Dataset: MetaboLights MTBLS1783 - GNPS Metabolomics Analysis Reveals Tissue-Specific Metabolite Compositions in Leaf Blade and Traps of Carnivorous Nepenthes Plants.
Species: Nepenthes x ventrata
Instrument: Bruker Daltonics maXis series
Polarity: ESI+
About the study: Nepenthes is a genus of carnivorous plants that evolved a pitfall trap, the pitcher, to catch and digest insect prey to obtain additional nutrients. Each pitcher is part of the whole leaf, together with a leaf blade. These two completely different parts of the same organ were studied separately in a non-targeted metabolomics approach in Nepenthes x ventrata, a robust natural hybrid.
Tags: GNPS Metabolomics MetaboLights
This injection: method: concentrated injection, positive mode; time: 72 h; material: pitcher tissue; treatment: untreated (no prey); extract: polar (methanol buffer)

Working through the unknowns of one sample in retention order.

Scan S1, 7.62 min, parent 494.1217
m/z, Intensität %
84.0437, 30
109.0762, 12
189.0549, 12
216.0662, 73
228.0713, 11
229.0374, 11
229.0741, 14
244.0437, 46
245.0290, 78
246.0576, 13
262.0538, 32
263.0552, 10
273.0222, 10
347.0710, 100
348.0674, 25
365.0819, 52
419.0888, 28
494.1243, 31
Ion formula probably C21H24N3O9S+.
Possible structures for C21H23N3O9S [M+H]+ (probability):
- CC1=C(SCC(NC(=O)CCC(N)C(=O)O)C(=O)NCC(=O)O)C(=O)c2c(O)cccc2C1=O 0.12
- something else 0.88
Peak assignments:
- m/z 84.0437 C4H6NO+
- m/z 109.0762 C6H9N2+
- m/z 189.0549 C11H9O3+
- m/z 216.0662 C12H10NO3+
- m/z 228.0713 C6H14NO8+
- m/z 229.0374 C6H13O7S+
- m/z 229.0741 C7H17O6S+
- m/z 244.0437 C9H10NO7+
- m/z 245.0290 C9H9O8+
- m/z 347.0710 C19H13N3O2S+•
- m/z 348.0674 C20H14NO3S+
- m/z 365.0819 C19H15N3O3S+•
- m/z 419.0888 C19H19N2O7S+ loss of C2H5NO2
- m/z 494.1243 C21H24N3O9S+ precursor

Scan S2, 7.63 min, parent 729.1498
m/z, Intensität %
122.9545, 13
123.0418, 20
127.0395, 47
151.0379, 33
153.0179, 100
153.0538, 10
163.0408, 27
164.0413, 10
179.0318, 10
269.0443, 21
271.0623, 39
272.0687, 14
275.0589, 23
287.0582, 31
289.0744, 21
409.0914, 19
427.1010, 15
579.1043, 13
Ion formula probably C34H33O16S+. A better scan would help confirm this.
Peak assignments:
- m/z 127.0395 C6H7O3+
- m/z 151.0379 C8H7O3+
- m/z 153.0179 C7H5O4+
- m/z 153.0538 C8H9O3+
- m/z 269.0443 C15H9O5+
- m/z 271.0623 C12H15O5S+
- m/z 287.0582 C12H15O6S+
- m/z 409.0914 C22H17O8+

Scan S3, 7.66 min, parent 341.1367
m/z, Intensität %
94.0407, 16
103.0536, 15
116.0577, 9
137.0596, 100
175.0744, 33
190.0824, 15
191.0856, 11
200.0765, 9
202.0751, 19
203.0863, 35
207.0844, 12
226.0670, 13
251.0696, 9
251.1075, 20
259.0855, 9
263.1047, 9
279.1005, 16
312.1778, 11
Ion C20H21O5+, likely [M+H]+ of C20H20O5; structure open.
Peak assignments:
- m/z 94.0407 C6H6O+•
- m/z 103.0536 C8H7+
- m/z 137.0596 C8H9O2+
- m/z 175.0744 C11H11O2+
- m/z 191.0856 C15H11+
- m/z 203.0863 C16H11+
- m/z 251.0696 C16H11O3+ loss of C4H10O2
- m/z 251.1075 C17H15O2+ loss of C3H6O3
- m/z 263.1047 C18H15O2+ loss of C2H6O3
- m/z 279.1005 C18H15O3+ loss of C2H6O2

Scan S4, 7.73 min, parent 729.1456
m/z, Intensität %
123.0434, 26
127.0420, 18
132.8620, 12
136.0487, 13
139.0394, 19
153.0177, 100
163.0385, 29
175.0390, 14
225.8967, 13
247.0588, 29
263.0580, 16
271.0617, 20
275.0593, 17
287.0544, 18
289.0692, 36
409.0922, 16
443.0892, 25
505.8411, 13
Ion C37H29O16+, likely [M+H]+ of C37H28O16; structure open. A better scan would help confirm this.
Peak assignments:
- m/z 123.0434 C7H7O2+
- m/z 139.0394 C7H7O3+
- m/z 153.0177 C7H5O4+
- m/z 163.0385 C9H7O3+
- m/z 175.0390 C10H7O3+
- m/z 247.0588 C13H11O5+
- m/z 287.0544 C15H11O6+
- m/z 289.0692 C15H13O6+
- m/z 409.0922 C22H17O8+
- m/z 443.0892 C29H15O5+

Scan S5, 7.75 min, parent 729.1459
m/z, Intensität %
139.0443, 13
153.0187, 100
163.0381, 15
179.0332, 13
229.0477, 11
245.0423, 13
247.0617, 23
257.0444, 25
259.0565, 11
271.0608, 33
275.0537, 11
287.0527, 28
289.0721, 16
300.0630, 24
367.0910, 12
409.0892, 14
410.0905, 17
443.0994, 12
Ion C37H29O16+, likely [M+H]+ of C37H28O16; structure open. A better scan would help confirm this.
Peak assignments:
- m/z 153.0187 C7H5O4+
- m/z 163.0381 C9H7O3+
- m/z 179.0332 C9H7O4+
- m/z 257.0444 C14H9O5+
- m/z 271.0608 C15H11O5+
- m/z 275.0537 C14H11O6+
- m/z 300.0630 C16H12O6+•
- m/z 409.0892 C22H17O8+

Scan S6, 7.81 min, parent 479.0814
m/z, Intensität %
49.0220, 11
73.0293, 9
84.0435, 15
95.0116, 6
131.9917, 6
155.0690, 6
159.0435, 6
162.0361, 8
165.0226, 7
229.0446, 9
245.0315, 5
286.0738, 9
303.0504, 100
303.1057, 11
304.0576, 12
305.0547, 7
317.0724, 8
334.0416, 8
Tentatively Quercetin-3-O-glucuronide, O=C(O)C1OC(Oc2c(-c3ccc(O)c(O)c3)oc3cc(O)cc(O)c3c2=O)C(O)C(O)C1O or a related isomer (C21H18O13, [M+H]+). Class: Flavonoids.
Peak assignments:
- m/z 95.0116 C5H3O2+
- m/z 155.0690 C8H11O3+
- m/z 159.0435 C10H7O2+
- m/z 303.0504 C15H11O7+
- m/z 304.0576 C15H12O7+•

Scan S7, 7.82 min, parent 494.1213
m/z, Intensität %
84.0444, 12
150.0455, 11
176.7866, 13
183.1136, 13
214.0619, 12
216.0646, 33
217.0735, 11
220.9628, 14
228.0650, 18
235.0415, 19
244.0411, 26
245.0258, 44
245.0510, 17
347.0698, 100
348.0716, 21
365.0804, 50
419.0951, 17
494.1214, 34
Ion C21H24N3O9S+, likely [M+H]+ of C21H23N3O9S; structure open. Class: Carboxylic acids and derivatives. A better scan would help confirm this.
Possible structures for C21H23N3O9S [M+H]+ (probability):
- CC1=C(SCC(NC(=O)CCC(N)C(=O)O)C(=O)NCC(=O)O)C(=O)c2c(O)cccc2C1=O 0.36
- something else 0.64
Peak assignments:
- m/z 84.0444 C4H6NO+
- m/z 217.0735 C12H11NO3+•
- m/z 220.9628 C5H3NO7S+•
- m/z 235.0415 C12H11O3S+
- m/z 245.0258 C13H9O3S+
- m/z 245.0510 C13H11NO2S+•
- m/z 347.0698 C16H15N2O5S+
- m/z 365.0804 C16H17N2O6S+
- m/z 419.0951 C18H17N3O9+•
- m/z 494.1214 C21H24N3O9S+ precursor

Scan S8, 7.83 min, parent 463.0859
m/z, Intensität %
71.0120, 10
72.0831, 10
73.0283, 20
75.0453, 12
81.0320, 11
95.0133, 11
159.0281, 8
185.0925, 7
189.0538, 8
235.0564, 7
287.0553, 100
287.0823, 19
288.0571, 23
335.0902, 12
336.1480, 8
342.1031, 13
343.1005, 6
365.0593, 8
Ion C21H19O12+, likely [M+H]+ of C21H18O12; structure open. Class: Flavonoids.
Possible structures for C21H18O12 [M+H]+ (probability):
- Scutellarein-7-glucuronide, O=C(O)C1OC(Oc2cc3oc(-c4ccc(O)cc4)cc(=O)c3c(O)c2O)C(O)C(O)C1O 0.26
- something else 0.74
Peak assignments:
- m/z 71.0120 C3H3O2+
- m/z 73.0283 C3H5O2+
- m/z 95.0133 C5H3O2+
- m/z 159.0281 C6H7O5+
- m/z 189.0538 C11H9O3+
- m/z 287.0553 C15H11O6+

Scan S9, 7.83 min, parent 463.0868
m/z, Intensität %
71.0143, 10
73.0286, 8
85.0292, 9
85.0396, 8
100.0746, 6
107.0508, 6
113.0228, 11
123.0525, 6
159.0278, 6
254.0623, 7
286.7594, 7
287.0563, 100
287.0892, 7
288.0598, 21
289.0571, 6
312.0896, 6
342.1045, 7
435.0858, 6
Ion C21H19O12+, likely [M+H]+ of C21H18O12; structure open.

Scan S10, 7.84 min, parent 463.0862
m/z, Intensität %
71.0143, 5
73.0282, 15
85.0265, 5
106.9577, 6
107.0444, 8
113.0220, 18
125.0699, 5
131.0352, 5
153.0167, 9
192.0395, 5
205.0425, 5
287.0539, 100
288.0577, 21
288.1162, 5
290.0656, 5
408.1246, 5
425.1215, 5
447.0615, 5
Ion C21H19O12+, likely [M+H]+ of C21H18O12; structure open. Class: Flavonoids.
Possible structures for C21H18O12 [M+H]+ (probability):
- Scutellarein-7-glucuronide, O=C(O)C1OC(Oc2cc3oc(-c4ccc(O)cc4)cc(=O)c3c(O)c2O)C(O)C(O)C1O 0.19
- Kaempferol 3-glucuronide, O=C(O)C1OC(Oc2c(-c3ccc(O)cc3)oc3cc(O)cc(O)c3c2=O)C(O)C(O)C1O 0.07
- something else 0.74
Peak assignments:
- m/z 73.0282 C3H5O2+
- m/z 287.0539 C15H11O6+

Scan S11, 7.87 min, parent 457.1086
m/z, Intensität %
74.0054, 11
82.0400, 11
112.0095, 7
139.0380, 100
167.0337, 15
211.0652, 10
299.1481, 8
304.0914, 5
Ion formula probably C21H22NaO10+.
Peak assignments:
- m/z 139.0380 C7H7O3+
- m/z 167.0337 C8H7O4+

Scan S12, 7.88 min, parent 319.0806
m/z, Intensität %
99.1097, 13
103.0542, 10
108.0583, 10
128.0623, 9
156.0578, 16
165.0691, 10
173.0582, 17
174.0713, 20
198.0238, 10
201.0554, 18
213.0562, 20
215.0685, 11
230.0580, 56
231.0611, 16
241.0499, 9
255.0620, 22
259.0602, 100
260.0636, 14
Ion C16H15O7+, likely [M+H]+ of C16H14O7; structure open.
Peak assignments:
- m/z 103.0542 C8H7+
- m/z 165.0691 C13H9+
- m/z 201.0554 C12H9O3+
- m/z 230.0580 C13H10O4+•
- m/z 241.0499 C14H9O4+ loss of C2H6O3
- m/z 259.0602 C14H11O5+ loss of C2H4O2

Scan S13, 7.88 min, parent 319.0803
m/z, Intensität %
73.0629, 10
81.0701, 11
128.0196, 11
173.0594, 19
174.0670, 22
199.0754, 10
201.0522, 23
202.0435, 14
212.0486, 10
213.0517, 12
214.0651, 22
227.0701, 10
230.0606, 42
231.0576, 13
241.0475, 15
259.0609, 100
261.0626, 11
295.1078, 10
Ion C16H15O7+, likely [M+H]+ of C16H14O7; structure open.

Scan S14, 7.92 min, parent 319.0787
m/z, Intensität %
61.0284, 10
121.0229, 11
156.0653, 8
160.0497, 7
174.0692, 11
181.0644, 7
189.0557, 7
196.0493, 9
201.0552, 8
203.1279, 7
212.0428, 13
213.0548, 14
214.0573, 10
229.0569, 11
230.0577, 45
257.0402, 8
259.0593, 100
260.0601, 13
Ion formula probably C16H15O7+.
Peak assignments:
- m/z 61.0284 C2H5O2+
- m/z 181.0644 C13H9O+
- m/z 201.0552 C12H9O3+
- m/z 213.0548 C13H9O3+
- m/z 230.0577 C13H10O4+•
- m/z 259.0593 C14H11O5+ loss of C2H4O2

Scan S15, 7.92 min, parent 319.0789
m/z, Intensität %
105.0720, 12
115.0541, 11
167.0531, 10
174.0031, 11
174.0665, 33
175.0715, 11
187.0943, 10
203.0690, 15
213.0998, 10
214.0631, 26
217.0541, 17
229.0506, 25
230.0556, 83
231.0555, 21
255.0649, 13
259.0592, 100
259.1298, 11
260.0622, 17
Ion C16H15O7+, likely [M+H]+ of C16H14O7; structure open.
Possible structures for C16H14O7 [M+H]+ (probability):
- COC(=O)C1c2c(oc3cc(CO)cc(O)c3c2=O)C=CC1O 0.15
- something else 0.85
Peak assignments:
- m/z 115.0541 C9H7+
- m/z 174.0665 C11H10O2+•
- m/z 203.0690 C12H11O3+
- m/z 214.0631 C13H10O3+•
- m/z 230.0556 C13H10O4+•
- m/z 255.0649 C15H11O4+ loss of CH2O2 + H2O
- m/z 259.0592 C14H11O5+ loss of C2H4O2

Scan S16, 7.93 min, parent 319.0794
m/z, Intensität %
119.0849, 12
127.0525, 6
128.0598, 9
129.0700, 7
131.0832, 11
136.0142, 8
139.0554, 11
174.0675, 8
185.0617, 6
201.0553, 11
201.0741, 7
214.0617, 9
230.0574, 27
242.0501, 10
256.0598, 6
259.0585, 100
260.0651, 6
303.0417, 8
Ion C16H15O7+, likely [M+H]+ of C16H14O7; structure open.
Peak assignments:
- m/z 119.0849 C9H11+
- m/z 129.0700 C10H9+
- m/z 201.0553 C12H9O3+
- m/z 230.0574 C13H10O4+•
- m/z 259.0585 C14H11O5+ loss of C2H4O2

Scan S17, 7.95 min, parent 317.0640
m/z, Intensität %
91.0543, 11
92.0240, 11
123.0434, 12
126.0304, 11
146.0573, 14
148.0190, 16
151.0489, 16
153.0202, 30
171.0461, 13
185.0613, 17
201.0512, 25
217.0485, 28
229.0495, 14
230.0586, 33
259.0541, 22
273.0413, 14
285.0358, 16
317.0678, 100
By mass alone: 92.0240 C4H2N3+, 91.0543 C7H7+. Often a marker: 91.0543 (benzyl or tropylium); isomers are possible. No confident formula. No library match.

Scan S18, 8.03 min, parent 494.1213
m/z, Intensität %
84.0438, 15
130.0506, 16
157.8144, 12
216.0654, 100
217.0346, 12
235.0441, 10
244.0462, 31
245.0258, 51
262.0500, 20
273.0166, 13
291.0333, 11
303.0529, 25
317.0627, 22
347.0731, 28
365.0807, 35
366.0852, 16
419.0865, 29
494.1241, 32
Ion C21H24N3O9S+, likely [M+H]+ of C21H23N3O9S; structure open. A better scan would help confirm this.
Possible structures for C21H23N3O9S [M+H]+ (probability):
- CC1=C(SCC(NC(=O)CCC(N)C(=O)O)C(=O)NCC(=O)O)C(=O)c2c(O)cccc2C1=O 0.24
- something else 0.76
Peak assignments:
- m/z 84.0438 C4H6NO+
- m/z 130.0506 C5H8NO3+
- m/z 217.0346 C8H9O7+
- m/z 235.0441 C8H11O8+
- m/z 244.0462 C12H8N2O4+•
- m/z 245.0258 C13H9O3S+
- m/z 273.0166 C9H9N2O6S+
- m/z 303.0529 C12H15O7S+
- m/z 365.0807 C16H17N2O6S+
- m/z 494.1241 C21H24N3O9S+ precursor

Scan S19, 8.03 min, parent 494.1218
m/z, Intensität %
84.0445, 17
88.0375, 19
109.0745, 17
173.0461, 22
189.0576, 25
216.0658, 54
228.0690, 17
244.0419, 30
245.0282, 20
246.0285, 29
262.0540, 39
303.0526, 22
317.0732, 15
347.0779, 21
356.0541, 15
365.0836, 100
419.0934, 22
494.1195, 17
Ion C21H24N3O9S+, likely [M+H]+ of C21H23N3O9S; structure open. A better scan would help confirm this.
Possible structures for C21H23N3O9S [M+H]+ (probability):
- CC1=C(SCC(NC(=O)CCC(N)C(=O)O)C(=O)NCC(=O)O)C(=O)c2c(O)cccc2C1=O 0.24
- something else 0.76
Peak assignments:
- m/z 84.0445 C4H6NO+
- m/z 173.0461 C10H7NO2+•
- m/z 189.0576 C8H13O3S+
- m/z 228.0690 C10H14NO3S+
- m/z 245.0282 C9H9O8+
- m/z 303.0526 C12H15O7S+
- m/z 317.0732 C19H13N2OS+
- m/z 347.0779 C14H19O8S+
- m/z 356.0541 C13H14N3O7S+
- m/z 419.0934 C18H17N3O9+•
- m/z 494.1195 C21H24N3O9S+ precursor

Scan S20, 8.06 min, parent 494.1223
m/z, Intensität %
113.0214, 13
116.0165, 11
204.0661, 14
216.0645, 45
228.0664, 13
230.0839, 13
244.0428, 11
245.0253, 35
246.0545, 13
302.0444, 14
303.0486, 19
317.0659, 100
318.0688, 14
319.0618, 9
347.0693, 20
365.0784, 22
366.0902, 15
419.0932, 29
Ion C21H24N3O9S+, likely [M+H]+ of C21H23N3O9S; structure open.
Possible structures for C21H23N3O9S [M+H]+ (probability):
- CC1=C(SCC(NC(=O)CCC(N)C(=O)O)C(=O)NCC(=O)O)C(=O)c2c(O)cccc2C1=O 0.32
- something else 0.68
Peak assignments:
- m/z 113.0214 C3H3N3O2+•
- m/z 116.0165 C4H6NOS+
- m/z 204.0661 C11H10NO3+
- m/z 230.0839 C10H16NO3S+
- m/z 244.0428 C13H10NO2S+
- m/z 245.0253 C13H9O3S+
- m/z 319.0618 C16H15O5S+
- m/z 347.0693 C16H15N2O5S+
- m/z 365.0784 C16H17N2O6S+
- m/z 366.0902 C19H16N3O3S+
- m/z 419.0932 C18H17N3O9+•

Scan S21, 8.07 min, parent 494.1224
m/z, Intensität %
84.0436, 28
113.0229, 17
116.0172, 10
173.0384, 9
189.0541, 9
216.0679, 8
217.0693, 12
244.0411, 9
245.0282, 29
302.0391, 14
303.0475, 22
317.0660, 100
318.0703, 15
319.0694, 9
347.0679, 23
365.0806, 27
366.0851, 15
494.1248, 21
Ion C21H24N3O9S+, likely [M+H]+ of C21H23N3O9S; structure open. Class: Carboxylic acids and derivatives.
Possible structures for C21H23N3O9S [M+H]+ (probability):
- CC1=C(SCC(NC(=O)CCC(N)C(=O)O)C(=O)NCC(=O)O)C(=O)c2c(O)cccc2C1=O 0.33
- something else 0.67
Peak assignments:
- m/z 84.0436 C4H6NO+
- m/z 113.0229 C5H5O3+
- m/z 116.0172 C4H6NOS+
- m/z 189.0541 C11H9O3+
- m/z 216.0679 C9H14NO3S+
- m/z 217.0693 C9H13O6+
- m/z 245.0282 C9H9O8+
- m/z 347.0679 C16H15N2O5S+
- m/z 365.0806 C16H17N2O6S+
- m/z 366.0851 C13H20NO9S+
- m/z 494.1248 C21H24N3O9S+ precursor

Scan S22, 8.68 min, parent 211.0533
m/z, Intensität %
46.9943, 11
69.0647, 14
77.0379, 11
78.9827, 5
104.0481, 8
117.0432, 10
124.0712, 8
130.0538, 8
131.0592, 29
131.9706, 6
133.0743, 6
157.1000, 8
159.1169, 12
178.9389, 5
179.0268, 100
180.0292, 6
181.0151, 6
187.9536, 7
Ion C9H11N2O2S+, likely [M+H]+ of C9H10N2O2S; structure open. A better scan would help confirm this.
Peak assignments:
- m/z 46.9943 CH3S+
- m/z 77.0379 C6H5+
- m/z 131.0592 C8H7N2+ loss of CH4O2S
- m/z 179.0268 C8H7N2OS+ loss of CH4O

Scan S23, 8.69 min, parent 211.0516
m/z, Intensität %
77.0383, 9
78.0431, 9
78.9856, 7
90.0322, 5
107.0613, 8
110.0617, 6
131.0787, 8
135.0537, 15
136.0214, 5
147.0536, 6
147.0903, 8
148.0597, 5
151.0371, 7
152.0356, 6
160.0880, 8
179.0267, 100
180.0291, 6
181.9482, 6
Ion C9H11N2O2S+, likely [M+H]+ of C9H10N2O2S; structure open. A better scan would help confirm this.
Peak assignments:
- m/z 77.0383 C6H5+
- m/z 78.9856 CH3O2S+
- m/z 136.0214 C7H6NS+ loss of C2H5NO2
- m/z 179.0267 C8H7N2OS+ loss of CH4O

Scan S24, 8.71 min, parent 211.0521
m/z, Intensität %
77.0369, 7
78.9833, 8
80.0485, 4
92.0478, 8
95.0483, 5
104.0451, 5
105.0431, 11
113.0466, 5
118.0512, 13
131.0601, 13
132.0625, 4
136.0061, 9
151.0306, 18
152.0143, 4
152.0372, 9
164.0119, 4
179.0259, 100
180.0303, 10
Ion C9H11N2O2S+, likely [M+H]+ of C9H10N2O2S; structure open. A better scan would help confirm this.
Peak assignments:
- m/z 80.0485 C5H6N+
- m/z 95.0483 C6H7O+
- m/z 131.0601 C8H7N2+ loss of CH4O2S
- m/z 179.0259 C8H7N2OS+ loss of CH4O

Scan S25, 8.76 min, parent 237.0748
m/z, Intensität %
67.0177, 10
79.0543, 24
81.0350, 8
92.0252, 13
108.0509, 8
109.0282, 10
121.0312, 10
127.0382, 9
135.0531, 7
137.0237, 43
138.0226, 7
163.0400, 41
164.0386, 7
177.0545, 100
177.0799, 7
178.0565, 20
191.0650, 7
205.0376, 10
Ion formula probably C12H13O5+. A better scan would help confirm this.
Possible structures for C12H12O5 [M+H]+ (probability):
- O-acetylferulic acid, COc1cc(C=CC(=O)O)ccc1OC(C)=O 0.11
- something else 0.89
Peak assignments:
- m/z 67.0177 C4H3O+
- m/z 79.0543 C6H7+
- m/z 92.0252 C6H4O+•
- m/z 109.0282 C6H5O2+
- m/z 127.0382 C6H7O3+
- m/z 137.0237 C7H5O3+
- m/z 177.0545 C10H9O3+ loss of C2H4O2
